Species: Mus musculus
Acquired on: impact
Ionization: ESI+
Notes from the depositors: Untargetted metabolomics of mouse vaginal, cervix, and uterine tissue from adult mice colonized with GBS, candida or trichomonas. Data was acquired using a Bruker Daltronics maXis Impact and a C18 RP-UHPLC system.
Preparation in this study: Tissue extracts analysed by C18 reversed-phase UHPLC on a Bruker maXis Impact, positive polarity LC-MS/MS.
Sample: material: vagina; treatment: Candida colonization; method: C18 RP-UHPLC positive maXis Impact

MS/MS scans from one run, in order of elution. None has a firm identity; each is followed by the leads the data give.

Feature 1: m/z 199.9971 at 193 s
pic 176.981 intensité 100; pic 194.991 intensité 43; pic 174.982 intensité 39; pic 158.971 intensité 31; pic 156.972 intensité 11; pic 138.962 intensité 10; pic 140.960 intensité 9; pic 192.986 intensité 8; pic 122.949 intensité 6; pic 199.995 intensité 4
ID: Likely inorganic or metal-containing ion.

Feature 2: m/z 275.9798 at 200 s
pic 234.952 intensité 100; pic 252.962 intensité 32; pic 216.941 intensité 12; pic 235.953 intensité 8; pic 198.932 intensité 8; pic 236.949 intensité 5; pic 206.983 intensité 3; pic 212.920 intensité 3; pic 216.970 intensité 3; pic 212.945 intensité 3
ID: Likely inorganic or metal-containing ion.

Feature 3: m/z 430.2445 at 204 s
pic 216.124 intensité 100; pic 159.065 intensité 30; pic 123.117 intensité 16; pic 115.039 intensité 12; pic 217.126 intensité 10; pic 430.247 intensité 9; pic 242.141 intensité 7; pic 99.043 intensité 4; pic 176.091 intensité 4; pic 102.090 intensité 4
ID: Fragments: 216.124 C10H18NO4+, 159.065 C7H11O4+, 123.117 C9H15+. Likely COC(=O)CCC(=O)OCCN1C(C)(C)CC(OC(=O)CCC(=O)OC)CC1(C)C (C21H35NO8, [M+H]+). Likely class: Carboxylic acids and derivatives.
Candidates for C21H35NO8 [M+H]+, with the chance of each: 78% COC(=O)CCC(=O)OCCN1C(C)(C)CC(OC(=O)CCC(=O)OC)CC1(C)C; 22% not listed

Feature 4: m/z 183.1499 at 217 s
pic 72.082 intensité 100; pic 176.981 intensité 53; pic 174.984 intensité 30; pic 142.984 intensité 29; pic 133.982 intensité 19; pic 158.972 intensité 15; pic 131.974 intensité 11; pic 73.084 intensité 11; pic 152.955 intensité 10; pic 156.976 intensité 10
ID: Tentative composition C10H19N2O+. Much of the strong signal is not assigned to this ion.

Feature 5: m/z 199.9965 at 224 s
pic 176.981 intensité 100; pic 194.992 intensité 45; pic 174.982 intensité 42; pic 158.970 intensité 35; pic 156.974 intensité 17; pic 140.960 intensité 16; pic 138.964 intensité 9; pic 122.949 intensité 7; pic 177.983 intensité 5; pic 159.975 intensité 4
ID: Likely inorganic or metal-containing ion.

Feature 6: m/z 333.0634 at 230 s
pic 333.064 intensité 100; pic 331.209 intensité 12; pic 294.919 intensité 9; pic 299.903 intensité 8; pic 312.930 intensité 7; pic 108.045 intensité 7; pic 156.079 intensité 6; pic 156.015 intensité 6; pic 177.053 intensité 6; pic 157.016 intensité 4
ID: Composition C12H14N4NaO4S+; not identified further. A better scan would help confirm this.

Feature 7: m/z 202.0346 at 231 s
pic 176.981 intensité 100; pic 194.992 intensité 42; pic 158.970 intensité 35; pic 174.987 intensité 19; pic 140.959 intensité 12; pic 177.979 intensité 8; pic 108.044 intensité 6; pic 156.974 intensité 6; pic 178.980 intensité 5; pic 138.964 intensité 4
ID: Likely inorganic or metal-containing ion.

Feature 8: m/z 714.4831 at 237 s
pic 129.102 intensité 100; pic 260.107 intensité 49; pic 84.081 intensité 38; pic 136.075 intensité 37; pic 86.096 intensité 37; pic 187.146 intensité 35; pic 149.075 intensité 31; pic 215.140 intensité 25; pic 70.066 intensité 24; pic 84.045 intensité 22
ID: No confident match or formula.

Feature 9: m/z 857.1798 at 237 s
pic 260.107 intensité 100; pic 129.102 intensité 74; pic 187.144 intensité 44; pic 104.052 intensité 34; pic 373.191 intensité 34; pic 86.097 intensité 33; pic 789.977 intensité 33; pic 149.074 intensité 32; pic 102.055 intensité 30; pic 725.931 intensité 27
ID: No confident match or formula.

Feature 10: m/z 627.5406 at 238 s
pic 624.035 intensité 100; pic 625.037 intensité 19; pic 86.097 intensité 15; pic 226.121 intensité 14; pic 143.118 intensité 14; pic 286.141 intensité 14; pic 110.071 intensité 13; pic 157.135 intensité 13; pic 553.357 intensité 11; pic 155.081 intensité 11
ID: No annotation.

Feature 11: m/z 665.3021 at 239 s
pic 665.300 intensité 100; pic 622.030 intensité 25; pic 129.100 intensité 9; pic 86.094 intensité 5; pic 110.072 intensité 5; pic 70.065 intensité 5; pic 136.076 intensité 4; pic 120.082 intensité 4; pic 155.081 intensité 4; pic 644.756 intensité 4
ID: Unassigned.

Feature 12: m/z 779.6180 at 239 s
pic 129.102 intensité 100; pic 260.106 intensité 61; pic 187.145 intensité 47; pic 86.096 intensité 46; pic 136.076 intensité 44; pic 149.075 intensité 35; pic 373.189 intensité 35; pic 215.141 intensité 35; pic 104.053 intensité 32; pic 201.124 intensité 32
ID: No annotation.

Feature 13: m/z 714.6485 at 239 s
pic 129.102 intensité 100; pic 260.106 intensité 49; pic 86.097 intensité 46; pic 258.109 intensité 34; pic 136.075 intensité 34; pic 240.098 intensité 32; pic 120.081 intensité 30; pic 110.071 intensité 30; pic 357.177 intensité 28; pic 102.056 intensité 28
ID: Unassigned.

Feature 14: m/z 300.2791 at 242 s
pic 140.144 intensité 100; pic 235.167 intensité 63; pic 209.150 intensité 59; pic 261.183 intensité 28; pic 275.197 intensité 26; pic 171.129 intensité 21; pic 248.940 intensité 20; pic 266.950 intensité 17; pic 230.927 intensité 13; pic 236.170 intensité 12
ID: Unassigned.

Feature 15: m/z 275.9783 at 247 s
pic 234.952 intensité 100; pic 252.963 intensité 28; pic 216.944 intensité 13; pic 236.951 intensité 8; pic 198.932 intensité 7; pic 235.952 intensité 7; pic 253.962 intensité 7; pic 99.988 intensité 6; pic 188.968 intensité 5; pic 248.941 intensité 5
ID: Likely inorganic or metal-containing ion.

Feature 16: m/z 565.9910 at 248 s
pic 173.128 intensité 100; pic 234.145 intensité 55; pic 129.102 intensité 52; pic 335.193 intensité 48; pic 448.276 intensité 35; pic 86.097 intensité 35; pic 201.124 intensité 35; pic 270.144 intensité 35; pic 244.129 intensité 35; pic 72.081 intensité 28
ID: No confident match or formula.

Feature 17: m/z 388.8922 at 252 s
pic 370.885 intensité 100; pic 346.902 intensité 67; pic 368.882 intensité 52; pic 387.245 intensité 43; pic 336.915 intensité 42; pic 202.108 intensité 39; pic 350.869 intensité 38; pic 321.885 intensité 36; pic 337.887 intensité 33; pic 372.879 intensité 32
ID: Likely inorganic or metal-containing ion.

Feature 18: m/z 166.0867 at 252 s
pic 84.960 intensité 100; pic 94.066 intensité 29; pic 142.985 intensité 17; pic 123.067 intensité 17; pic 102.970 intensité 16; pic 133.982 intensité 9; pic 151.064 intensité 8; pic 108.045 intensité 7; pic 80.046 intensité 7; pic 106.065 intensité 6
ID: Fragment formulas: 108.045 C6H6NO+, 94.066 C6H8N+. Ion C9H12NO2+, likely [M+H]+ of C9H11NO2; structure open. Much of the strong signal is not assigned to this ion.

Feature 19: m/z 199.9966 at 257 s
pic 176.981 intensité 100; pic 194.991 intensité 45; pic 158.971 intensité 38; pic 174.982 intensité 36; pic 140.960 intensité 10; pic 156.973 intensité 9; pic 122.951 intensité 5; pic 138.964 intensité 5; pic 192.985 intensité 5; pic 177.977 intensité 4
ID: Likely inorganic or metal-containing ion.

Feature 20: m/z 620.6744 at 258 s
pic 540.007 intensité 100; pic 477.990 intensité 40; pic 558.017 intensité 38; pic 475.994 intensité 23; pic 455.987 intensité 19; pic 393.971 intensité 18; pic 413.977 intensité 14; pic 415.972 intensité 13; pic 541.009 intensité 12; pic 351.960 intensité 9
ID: Likely inorganic or metal-containing ion.

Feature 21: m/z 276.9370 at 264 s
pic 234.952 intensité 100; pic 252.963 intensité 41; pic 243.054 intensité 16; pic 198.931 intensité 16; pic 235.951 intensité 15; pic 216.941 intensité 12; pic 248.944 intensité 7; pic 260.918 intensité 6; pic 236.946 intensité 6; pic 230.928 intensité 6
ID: Likely inorganic or metal-containing ion.

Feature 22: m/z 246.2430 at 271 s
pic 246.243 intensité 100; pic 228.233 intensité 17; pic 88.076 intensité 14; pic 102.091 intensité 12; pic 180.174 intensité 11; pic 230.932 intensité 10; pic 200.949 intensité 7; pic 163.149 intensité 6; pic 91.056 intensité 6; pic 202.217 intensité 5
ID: Peaks explained: 228.233 C14H30NO+, 202.217 C12H28NO+, 102.091 C5H12NO+, 88.076 C4H10NO+. Composition C14H32NO2+; not identified further.
Candidates for C14H28O2 [M+NH4]+, with the chance of each: 30% Myristic acid, CCCCCCCCCCCCCC(=O)O; 5% Methyl tridecanoate, CCCCCCCCCCCCC(=O)OC; 65% not listed

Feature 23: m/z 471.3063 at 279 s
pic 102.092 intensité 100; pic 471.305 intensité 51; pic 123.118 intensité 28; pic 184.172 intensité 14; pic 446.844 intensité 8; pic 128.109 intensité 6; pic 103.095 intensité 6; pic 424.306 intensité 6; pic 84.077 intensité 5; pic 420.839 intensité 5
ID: Ranked ion formulas (unconfirmed): C24H43N2O7+ 0.14.

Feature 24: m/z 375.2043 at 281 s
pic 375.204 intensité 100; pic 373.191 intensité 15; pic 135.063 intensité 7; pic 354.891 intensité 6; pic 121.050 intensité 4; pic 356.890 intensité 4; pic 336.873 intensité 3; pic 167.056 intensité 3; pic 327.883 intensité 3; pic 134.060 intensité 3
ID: Composition C22H28N2NaO2+; not identified further. This ion alone may not settle the call.

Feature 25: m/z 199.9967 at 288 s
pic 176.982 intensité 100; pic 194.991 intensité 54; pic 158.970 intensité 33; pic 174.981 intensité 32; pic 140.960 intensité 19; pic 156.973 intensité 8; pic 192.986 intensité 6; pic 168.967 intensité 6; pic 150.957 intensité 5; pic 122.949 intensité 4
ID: Likely inorganic or metal-containing ion.

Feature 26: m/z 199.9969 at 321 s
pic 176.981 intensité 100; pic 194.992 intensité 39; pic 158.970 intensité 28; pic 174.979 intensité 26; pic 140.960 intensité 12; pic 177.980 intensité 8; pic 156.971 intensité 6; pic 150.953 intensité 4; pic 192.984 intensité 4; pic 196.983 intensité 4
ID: Likely inorganic or metal-containing ion.

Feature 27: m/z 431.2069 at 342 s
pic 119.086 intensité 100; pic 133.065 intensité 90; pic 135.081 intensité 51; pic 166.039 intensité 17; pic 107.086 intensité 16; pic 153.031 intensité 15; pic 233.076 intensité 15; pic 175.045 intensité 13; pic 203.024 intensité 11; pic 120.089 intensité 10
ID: Ion C24H31O7+, likely [M+H]+ of C24H30O7; structure open.

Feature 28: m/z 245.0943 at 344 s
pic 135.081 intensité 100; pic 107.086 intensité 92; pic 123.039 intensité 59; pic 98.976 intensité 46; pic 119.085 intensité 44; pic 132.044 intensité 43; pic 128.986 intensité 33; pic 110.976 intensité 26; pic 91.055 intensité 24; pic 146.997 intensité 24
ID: Not annotated.

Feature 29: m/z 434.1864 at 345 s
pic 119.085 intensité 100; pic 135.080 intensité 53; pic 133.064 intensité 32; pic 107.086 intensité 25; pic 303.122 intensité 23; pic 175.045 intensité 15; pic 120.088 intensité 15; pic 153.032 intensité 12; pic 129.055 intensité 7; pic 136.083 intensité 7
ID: Unassigned.

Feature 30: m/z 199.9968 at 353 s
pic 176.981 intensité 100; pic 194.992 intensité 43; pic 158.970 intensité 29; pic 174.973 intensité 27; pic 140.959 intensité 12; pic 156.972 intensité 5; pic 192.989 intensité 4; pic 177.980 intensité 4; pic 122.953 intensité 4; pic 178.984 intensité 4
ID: Likely inorganic or metal-containing ion. A better scan would help confirm this.

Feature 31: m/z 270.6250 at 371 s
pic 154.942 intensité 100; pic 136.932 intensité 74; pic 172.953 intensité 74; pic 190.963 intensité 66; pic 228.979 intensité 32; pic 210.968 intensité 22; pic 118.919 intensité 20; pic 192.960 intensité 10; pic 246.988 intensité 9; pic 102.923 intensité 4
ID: Likely inorganic or metal-containing ion.

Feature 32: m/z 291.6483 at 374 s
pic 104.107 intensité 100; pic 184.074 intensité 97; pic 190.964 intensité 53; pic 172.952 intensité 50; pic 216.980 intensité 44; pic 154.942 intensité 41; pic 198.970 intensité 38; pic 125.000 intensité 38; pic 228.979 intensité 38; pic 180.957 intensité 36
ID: Unassigned.

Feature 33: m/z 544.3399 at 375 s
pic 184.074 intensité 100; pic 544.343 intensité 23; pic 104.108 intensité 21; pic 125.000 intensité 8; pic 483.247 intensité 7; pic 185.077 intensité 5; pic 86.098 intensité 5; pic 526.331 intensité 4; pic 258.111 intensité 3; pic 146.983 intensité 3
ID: Probably LPC 20:4, C28H50NO7P, as [M+H]+.

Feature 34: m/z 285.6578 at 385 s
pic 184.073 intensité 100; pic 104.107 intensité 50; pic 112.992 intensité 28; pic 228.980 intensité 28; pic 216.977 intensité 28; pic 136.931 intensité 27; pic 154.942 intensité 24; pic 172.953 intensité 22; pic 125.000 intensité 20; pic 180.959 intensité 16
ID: Likely inorganic or metal-containing ion. A better scan would help confirm this.
